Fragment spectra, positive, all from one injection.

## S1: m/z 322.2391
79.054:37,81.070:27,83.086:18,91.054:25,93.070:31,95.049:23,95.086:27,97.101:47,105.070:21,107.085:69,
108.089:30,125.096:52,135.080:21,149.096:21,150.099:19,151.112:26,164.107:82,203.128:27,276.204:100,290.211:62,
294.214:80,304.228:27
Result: Losses from the precursor: H2O to 304.228. Fragments with one fitting formula: 151.112 C10H15O+, 149.096 C10H13O+, 135.080 C9H11O+, 125.096 C8H13O+, 107.085 C8H11+, 105.070 C8H9+, 97.101 C7H13+, 95.086 C7H11+, 95.049 C6H7O+, 93.070 C7H9+, 91.054 C7H7+, 83.086 C6H11+, 81.070 C6H9+, 79.054 C6H7+. Possible markers: 91.054 (benzyl or tropylium). No formula scored well. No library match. Elutes at 781 s.

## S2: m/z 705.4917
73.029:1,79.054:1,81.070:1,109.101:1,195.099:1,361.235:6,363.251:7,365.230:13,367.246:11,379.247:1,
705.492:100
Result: Tentatively COC1CC(CC2CCC(C)C(C(C)CO)O2)OC2(OC(C)(C3CCC(C)(C4OC(C(O)C(C)CC(C)CO)CC4C)O3)CC2C)C1C (C39H70O9, [M+Na]+). Elutes at 783 s.
Chance of each structure for C39H70O9 [M+Na]+: COC1CC(CC2CCC(C)C(C(C)CO)O2)OC2(OC(C)(C3CCC(C)(C4OC(C(O)C(C)CC(C)CO)CC4C)O3)CC2C)C1C, p=65% | none of these, p=35%
Peaks: 73.029 C3H5O2+ | 79.054 C6H7+ | 81.070 C6H9+ | 109.101 C8H13+ | 361.235 C20H34NaO4+ | 363.251 C20H36NaO4+ | 365.230 C19H34NaO5+ | 367.246 C19H36NaO5+ | 705.492 precursor

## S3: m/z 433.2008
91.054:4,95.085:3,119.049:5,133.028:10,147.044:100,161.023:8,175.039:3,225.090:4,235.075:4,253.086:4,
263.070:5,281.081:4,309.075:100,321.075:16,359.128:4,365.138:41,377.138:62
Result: [M+H]+ of C27H28O5; a weak lead is aspulvinone H, CC(C)=CCc1cc(C=C2OC(=O)C(c3ccc(O)c(CC=C(C)C)c3)=C2O)ccc1O or something close to it. Elutes at 786 s.
Chance of each structure for C27H28O5 [M+H]+: aspulvinone H, CC(C)=CCc1cc(C=C2OC(=O)C(c3ccc(O)c(CC=C(C)C)c3)=C2O)ccc1O, p=24% | none of these, p=76%
Peaks: 119.049 C8H7O+ | 133.028 C8H5O2+ | 147.044 C9H7O2+ | 161.023 C9H5O3+ | 235.075 C16H11O2+ | 253.086 C16H13O3+ | 263.070 C17H11O3+ | 281.081 C17H13O4+ | 309.075 C18H13O5+ | 321.075 C19H13O5+ | 359.128 C23H19O4+ (C4H10O lost) | 365.138 C22H21O5+ (C5H8 lost) | 377.138 C23H21O5+ (C4H8 lost)

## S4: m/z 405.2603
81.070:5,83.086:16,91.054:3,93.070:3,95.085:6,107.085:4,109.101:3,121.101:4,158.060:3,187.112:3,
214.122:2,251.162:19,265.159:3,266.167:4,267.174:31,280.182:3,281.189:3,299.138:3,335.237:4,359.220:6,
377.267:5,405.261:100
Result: Tentative composition C22H38NaO5+. Elutes at 791 s.
Chance of each structure for C22H38O5 [M+Na]+: Unoprostone, CCCCCCCC(=O)CCC1C(O)CC(O)C1CC=CCCCC(=O)O, p=7% | 15(R)-15-methyl Prostaglandin F2-alpha methyl ester, CCCCCC(C)(O)C=CC1C(O)CC(O)C1CC=CCCCC(=O)OC, p=6% | none of these, p=87%
Peaks: 81.070 C6H9+ | 83.086 C6H11+ | 91.054 C7H7+ | 93.070 C7H9+ | 95.085 C7H11+ | 107.085 C8H11+ | 109.101 C8H13+ | 121.101 C9H13+ | 187.112 C13H15O+ | 251.162 C13H24NaO3+ | 267.174 C19H23O+ | 281.189 C20H25O+ | 359.220 C20H32NaO4+ (C2H6O lost) | 377.267 C21H38NaO4+ (CO lost) | 405.261 precursor

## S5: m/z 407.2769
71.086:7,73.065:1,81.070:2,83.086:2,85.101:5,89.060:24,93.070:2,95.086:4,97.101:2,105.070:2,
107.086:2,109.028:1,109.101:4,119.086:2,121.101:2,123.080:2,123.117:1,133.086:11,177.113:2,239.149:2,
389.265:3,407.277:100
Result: Formula candidates: C24H39O5+ 0.76; C22H40NaO5+ 0.14. Assuming C24H39O5+: main product ions: 123.117 C9H15+, 123.080 C8H11O+, 121.101 C9H13+, 119.086 C9H11+, 109.101 C8H13+, 109.028 C6H5O2+, 107.086 C8H11+, 105.070 C8H9+, 97.101 C7H13+, 95.086 C7H11+, 93.070 C7H9+, 85.101 C6H13+, 83.086 C6H11+, 81.070 C6H9+, 73.065 C4H9O+, 71.086 C5H11+. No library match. Elutes at 805 s.

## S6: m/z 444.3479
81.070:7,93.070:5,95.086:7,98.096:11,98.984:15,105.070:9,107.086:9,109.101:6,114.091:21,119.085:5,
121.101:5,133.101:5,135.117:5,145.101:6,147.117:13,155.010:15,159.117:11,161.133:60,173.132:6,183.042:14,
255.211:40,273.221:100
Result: Fragments with one fitting formula: 173.132 C13H17+, 161.133 C12H17+, 159.117 C12H15+, 147.117 C11H15+, 145.101 C11H13+, 133.101 C10H13+, 121.101 C9H13+, 114.091 C6H12NO+, 109.101 C8H13+, 107.086 C8H11+, 105.070 C8H9+, 98.096 C6H12N+, 95.086 C7H11+, 81.070 C6H9+. Formula candidates: C28H46NO3+ 0.32. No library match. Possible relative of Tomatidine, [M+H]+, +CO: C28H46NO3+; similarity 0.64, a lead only. Elutes at 832 s.

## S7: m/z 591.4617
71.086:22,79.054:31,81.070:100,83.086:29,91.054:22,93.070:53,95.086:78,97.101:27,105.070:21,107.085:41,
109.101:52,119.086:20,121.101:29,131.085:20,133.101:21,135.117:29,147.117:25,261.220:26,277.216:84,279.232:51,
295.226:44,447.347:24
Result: Tentative composition C36H63O6+. Elutes at 841 s.
Chance of each structure for C36H62O6 [M+H]+: CCCCCC1OC1CC=CCCCCCCCC(=O)OOC(=O)CCCCCCCC=CCC1OC1CCCCC (in silico), p=6% | CCCCC=CCCC=CCCCCCCCC(=O)OOOOC(=O)CCCCCCCC=CCCC=CCCCC, p=5% | none of these, p=89%
Peaks: 71.086 C5H11+ | 79.054 C6H7+ | 81.070 C6H9+ | 83.086 C6H11+ | 91.054 C7H7+ | 93.070 C7H9+ | 95.086 C7H11+ | 97.101 C7H13+ | 105.070 C8H9+ | 107.085 C8H11+ | 109.101 C8H13+ | 119.086 C9H11+ | 121.101 C9H13+ | 131.085 C10H11+ | 133.101 C10H13+ | 135.117 C10H15+ | 147.117 C11H15+ | 261.220 C18H29O+ | 277.216 C18H29O2+ | 279.232 C18H31O2+ | 295.226 C18H31O3+ | 447.347 C28H47O4+

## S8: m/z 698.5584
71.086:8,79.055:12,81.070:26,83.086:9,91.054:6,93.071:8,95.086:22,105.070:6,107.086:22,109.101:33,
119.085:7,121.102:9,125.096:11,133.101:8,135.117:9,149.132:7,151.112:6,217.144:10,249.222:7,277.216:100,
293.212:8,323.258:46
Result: Fragments with one fitting formula: 151.112 C10H15O+, 149.132 C11H17+, 135.117 C10H15+, 133.101 C10H13+, 125.096 C8H13O+, 121.102 C9H13+, 119.085 C9H11+, 109.101 C8H13+, 107.086 C8H11+, 105.070 C8H9+, 95.086 C7H11+, 93.071 C7H9+, 91.054 C7H7+, 83.086 C6H11+, 81.070 C6H9+, 79.055 C6H7+, 71.086 C5H11+. Formula candidates: C40H76NO8+ 0.25. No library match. Elutes at 877 s.

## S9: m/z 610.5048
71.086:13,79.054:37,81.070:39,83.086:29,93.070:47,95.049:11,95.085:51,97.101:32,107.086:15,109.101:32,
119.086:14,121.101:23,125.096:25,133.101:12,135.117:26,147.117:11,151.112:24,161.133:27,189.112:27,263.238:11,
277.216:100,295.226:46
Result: Ion C36H68NO6+, likely [M+NH4]+ of C36H64O6; structure open. Elutes at 895 s.
Peaks: 71.086 C5H11+ | 79.054 C6H7+ | 81.070 C6H9+ | 83.086 C6H11+ | 93.070 C7H9+ | 95.049 C6H7O+ | 95.085 C7H11+ | 97.101 C7H13+ | 107.086 C8H11+ | 109.101 C8H13+ | 119.086 C9H11+ | 121.101 C9H13+ | 125.096 C8H13O+ | 133.101 C10H13+ | 135.117 C10H15+ | 147.117 C11H15+ | 151.112 C10H15O+ | 161.133 C12H17+ | 189.112 C9H17O4+ | 263.238 C18H31O+ | 277.216 C18H29O2+ | 295.226 C18H31O3+

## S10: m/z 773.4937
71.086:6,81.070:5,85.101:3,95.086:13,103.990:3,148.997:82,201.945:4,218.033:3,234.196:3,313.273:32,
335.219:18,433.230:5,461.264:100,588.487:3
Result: Fragments with one fitting formula: 95.086 C7H11+, 71.086 C5H11+. No formula scored well. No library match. Elutes at 896 s.

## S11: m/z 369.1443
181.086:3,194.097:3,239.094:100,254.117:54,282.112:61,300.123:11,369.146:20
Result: Tentative composition C20H21N2O5+. Another ion of the same compound would help confirm this. Elutes at 917 s.
Peaks: 239.094 C15H13NO2+• | 254.117 C16H16NO2+ | 282.112 C17H16NO3+ (C3H5NO2 lost) | 300.123 C17H18NO4+ (C3H3NO lost) | 369.146 precursor

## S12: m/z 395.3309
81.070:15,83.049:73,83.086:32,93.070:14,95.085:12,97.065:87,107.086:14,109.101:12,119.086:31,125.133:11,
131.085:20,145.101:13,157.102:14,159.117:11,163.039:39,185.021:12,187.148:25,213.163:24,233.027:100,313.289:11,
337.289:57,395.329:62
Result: Ion C28H43O+, likely [M+H]+ of C28H42O; structure open. Likely class: Steroids and steroid derivatives. Elutes at 938 s.
Chance of each structure for C28H42O [M+H]+: CC(C)C(C)C=CC(C)C1CCC2C3C=CC4=CC(=O)CCC4(C)C3CCC12C, p=32% | CC(C)C(C)C=CC(C)C1CCC2C1CCC1C3(C)CCC(=O)C=C3C=CC21C, p=10% | none of these, p=58%
Peaks: 81.070 C6H9+ | 83.049 C5H7O+ | 83.086 C6H11+ | 93.070 C7H9+ | 95.085 C7H11+ | 97.065 C6H9O+ | 107.086 C8H11+ | 109.101 C8H13+ | 119.086 C9H11+ | 125.133 C9H17+ | 131.085 C10H11+ | 145.101 C11H13+ | 157.102 C12H13+ | 159.117 C12H15+ | 187.148 C14H19+ | 213.163 C16H21+ | 313.289 C23H37+ (C5H6O lost) | 337.289 C25H37+ (C3H6O lost) | 395.329 precursor

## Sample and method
Source: Solanum lycopersicum
MS platform: Q Exactive
This injection: time: 48h; method: Scherzo column, positive ESI, Q Exactive; extract: methanol-water (1:1); material: Seedling
Study: Tomato Endophyte Positive Mode
Tags: Tomato, Endophyte
MassIVE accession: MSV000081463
